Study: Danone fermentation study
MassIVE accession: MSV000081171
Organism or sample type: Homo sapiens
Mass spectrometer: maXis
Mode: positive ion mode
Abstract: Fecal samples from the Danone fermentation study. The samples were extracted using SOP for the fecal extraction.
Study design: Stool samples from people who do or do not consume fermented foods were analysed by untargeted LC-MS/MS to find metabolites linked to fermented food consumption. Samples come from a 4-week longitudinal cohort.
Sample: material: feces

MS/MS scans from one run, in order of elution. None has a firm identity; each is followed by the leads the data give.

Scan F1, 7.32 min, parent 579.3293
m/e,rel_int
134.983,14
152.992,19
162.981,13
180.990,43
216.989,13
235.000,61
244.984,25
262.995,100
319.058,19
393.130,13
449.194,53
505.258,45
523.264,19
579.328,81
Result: Tentative composition C28H52O10P+.
Assigned peaks: m/z 579.328 precursor; m/z 505.258 C24H42O9P+ loss of C4H10O; m/z 449.194 C20H34O9P+ loss of C8H18O; m/z 262.995 C8H8O8P+; m/z 235.000 C7H8O7P+; m/z 216.989 C7H6O6P+; m/z 180.990 C4H6O6P+

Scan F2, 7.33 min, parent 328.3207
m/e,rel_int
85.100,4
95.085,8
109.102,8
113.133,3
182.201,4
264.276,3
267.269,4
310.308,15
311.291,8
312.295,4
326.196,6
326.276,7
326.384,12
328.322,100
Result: Composition C20H42NO2+; not identified further.

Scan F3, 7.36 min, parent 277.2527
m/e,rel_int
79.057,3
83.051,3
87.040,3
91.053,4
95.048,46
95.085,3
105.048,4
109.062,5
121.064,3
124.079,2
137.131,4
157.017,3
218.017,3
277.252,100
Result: Composition C19H33O+; not identified further. A better scan would help confirm this.

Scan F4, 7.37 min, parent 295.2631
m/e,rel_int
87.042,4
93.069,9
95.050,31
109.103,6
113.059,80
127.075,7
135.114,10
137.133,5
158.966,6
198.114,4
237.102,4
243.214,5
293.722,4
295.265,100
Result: Tentative composition C19H35O2+.
Assigned peaks: m/z 295.265 precursor; m/z 137.133 C10H17+ loss of C9H18O2; m/z 127.075 C7H11O2+ loss of C12H24; m/z 113.059 C6H9O2+ loss of C13H26; m/z 95.050 C6H7O+; m/z 93.069 C7H9+
Ranked candidates for C19H34O2 [M+H]+: 11% butan-2-yl (2E,4E)-3,7,11-trimethyldodeca-2,4-dienoate, CCC(C)OC(=O)C=C(C)C=CCC(C)CCCC(C)C; 8% tridecyl (2E,4E)-hexa-2,4-dienoate, CC=CC=CC(=O)OCCCCCCCCCCCCC; 8% tridecyl (E)-3-cyclopropylprop-2-enoate, CCCCCCCCCCCCCOC(=O)C=CC1CC1; 5% propan-2-yl 3,7,10,11-tetramethyldodeca-2,4-dienoate, CC(C=CCC(C)CCC(C)C(C)C)=CC(=O)OC(C)C; 4% [(2E)-3,7-dimethylocta-2,6-dienyl] nonanoate, CCCCCCCCC(=O)OCC=C(C)CCC=C(C)C; 64% something else

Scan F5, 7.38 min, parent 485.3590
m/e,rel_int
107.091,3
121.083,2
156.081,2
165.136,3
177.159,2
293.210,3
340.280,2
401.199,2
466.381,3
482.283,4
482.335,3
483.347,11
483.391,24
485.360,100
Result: Tentative composition C29H50NaO4+. This ion alone may not settle the call.

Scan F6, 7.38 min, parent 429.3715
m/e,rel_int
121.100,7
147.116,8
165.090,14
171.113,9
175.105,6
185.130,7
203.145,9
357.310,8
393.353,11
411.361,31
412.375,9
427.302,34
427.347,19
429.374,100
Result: Composition C29H49O2+; not identified further. A better scan would help confirm this.

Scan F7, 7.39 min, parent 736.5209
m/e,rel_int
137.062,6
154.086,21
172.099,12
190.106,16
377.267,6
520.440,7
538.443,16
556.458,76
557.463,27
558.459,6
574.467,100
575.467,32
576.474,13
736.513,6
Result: Losses from the precursor: C6H10O5 to 574.467, C6H12O6 to 556.458.

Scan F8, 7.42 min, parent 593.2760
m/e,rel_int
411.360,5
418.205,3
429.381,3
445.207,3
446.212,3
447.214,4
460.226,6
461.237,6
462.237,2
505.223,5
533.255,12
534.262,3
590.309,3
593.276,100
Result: Tentative composition C35H37N4O5+.

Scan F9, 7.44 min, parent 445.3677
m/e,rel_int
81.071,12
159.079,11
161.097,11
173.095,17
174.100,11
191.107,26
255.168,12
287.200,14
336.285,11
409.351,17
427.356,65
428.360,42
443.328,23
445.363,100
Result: Losses from the precursor: H2O to 427.356.

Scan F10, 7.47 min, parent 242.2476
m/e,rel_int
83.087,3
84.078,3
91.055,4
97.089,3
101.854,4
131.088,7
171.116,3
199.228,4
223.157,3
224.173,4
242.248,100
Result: Tentative composition C15H32NO+. A better scan would help confirm this.

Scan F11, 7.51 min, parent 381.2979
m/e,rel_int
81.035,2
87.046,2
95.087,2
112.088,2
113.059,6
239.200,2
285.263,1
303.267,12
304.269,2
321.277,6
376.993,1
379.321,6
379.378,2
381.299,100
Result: Tentative composition C21H42NaO4+.
Assigned peaks: m/z 381.299 precursor; m/z 321.277 C19H38NaO2+ loss of C2H4O2; m/z 303.267 C19H36NaO+ loss of C2H6O3; m/z 239.200 C15H27O2+ loss of C6H15NaO2; m/z 113.059 C6H9O2+

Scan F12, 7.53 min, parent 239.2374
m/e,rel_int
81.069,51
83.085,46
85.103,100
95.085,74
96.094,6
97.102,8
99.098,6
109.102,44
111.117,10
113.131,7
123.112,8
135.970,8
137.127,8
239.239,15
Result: C16H31O+; most likely C16H32O2 as [M+H-H2O]+. No structure assigned. Class: Fatty Acyls. A better scan would help confirm this.
Assigned peaks: m/z 239.239 precursor; m/z 111.117 C8H15+ loss of C8H16O; m/z 109.102 C8H13+ loss of C8H18O; m/z 95.085 C7H11+ loss of C9H20O; m/z 83.085 C6H11+ loss of C10H20O; m/z 81.069 C6H9+ loss of C10H22O
Ranked candidates for C16H32O2 [M+H-H2O]+: 42% Palmitic acid, CCCCCCCCCCCCCCCC(=O)O; 3% 2,3-dimethyltetradecanoic acid, CCCCCCCCCCCC(C)C(C)C(=O)O; 55% something else

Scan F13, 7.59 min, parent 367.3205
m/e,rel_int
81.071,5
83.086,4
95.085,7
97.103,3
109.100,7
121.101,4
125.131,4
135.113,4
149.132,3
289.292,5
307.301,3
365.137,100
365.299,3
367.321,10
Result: Tentative composition C23H43O3+. This ion alone may not settle the call. Some main peaks are unassigned, so the spectrum may be mixed.

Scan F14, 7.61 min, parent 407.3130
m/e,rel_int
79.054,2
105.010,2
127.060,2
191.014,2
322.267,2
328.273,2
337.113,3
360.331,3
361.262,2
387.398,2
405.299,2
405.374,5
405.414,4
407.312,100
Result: Fragments with one fitting formula: 79.054 C6H7+.

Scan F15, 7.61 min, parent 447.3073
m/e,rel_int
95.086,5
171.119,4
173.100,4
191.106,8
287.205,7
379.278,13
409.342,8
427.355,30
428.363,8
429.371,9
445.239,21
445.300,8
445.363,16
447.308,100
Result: Tentative composition C25H44NaO5+. A better scan would help confirm this.

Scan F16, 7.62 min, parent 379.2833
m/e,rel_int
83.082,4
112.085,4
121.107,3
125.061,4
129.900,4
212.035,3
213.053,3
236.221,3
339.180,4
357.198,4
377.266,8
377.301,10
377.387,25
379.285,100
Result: No annotation.

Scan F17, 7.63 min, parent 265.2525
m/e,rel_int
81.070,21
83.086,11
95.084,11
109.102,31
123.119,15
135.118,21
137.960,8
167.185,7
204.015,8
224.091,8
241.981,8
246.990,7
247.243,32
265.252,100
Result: C18H33O+; most likely C18H32O as [M+H]+. No structure assigned.

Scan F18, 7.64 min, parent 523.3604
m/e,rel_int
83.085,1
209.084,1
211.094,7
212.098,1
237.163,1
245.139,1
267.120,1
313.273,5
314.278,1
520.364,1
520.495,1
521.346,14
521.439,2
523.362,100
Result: Tentative composition C28H52NaO7+.

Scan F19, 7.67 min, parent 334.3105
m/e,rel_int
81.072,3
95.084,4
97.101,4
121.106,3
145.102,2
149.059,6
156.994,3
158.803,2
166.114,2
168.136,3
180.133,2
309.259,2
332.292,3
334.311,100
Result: Tentative composition C22H40NO+.

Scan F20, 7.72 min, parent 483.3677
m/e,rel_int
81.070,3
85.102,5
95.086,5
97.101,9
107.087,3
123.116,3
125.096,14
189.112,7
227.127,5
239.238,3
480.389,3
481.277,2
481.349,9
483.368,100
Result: Fragments with one fitting formula: 97.101 C7H13+, 85.102 C6H13+, 81.070 C6H9+.

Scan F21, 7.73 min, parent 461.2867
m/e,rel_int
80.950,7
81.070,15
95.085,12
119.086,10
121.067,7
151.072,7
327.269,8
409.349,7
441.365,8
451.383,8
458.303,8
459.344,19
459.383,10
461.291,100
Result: Fragments with one fitting formula: 95.085 C7H11+, 81.070 C6H9+.

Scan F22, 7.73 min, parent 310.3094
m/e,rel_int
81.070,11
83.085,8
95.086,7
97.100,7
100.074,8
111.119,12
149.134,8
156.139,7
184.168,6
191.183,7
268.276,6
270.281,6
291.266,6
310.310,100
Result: Composition C20H40NO+; not identified further. A better scan would help confirm this.

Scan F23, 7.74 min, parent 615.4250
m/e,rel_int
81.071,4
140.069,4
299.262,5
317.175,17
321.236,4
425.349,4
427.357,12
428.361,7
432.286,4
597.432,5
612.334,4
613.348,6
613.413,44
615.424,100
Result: Tentative composition C37H59O7+.

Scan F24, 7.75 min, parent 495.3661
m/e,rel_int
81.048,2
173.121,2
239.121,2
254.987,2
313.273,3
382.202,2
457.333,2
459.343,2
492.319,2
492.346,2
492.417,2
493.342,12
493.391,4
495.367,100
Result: Composition C27H52NaO6+; not identified further. This ion alone may not settle the call.

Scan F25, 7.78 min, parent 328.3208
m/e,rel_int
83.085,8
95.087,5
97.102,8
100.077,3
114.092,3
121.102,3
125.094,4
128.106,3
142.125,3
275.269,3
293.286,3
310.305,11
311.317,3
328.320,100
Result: Composition C20H42NO2+; not identified further.

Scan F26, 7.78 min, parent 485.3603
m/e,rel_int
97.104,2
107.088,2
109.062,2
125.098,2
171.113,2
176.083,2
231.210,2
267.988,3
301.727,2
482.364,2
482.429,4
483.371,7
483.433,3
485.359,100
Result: Fragments with one fitting formula: 171.113 C8H15N2O2+.

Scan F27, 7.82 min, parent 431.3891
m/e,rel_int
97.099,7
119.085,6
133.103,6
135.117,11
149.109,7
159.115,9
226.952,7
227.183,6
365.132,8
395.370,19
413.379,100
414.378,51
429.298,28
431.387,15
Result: Tentative composition C29H51O2+.
Assigned peaks: m/z 431.387 precursor; m/z 413.379 C29H49O+ loss of H2O; m/z 135.117 C10H15+; m/z 119.085 C9H11+

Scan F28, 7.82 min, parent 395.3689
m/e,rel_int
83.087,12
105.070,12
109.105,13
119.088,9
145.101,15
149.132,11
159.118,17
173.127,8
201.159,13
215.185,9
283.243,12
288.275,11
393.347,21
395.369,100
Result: Tentative composition C29H47+. A better scan would help confirm this.

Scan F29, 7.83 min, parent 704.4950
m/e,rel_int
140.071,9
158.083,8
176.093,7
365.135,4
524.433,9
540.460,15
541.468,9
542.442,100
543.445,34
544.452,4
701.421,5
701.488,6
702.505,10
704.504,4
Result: Losses from the precursor: C6H10O5 to 542.442. Fragments with one fitting formula: 140.071 C7H10NO2+.
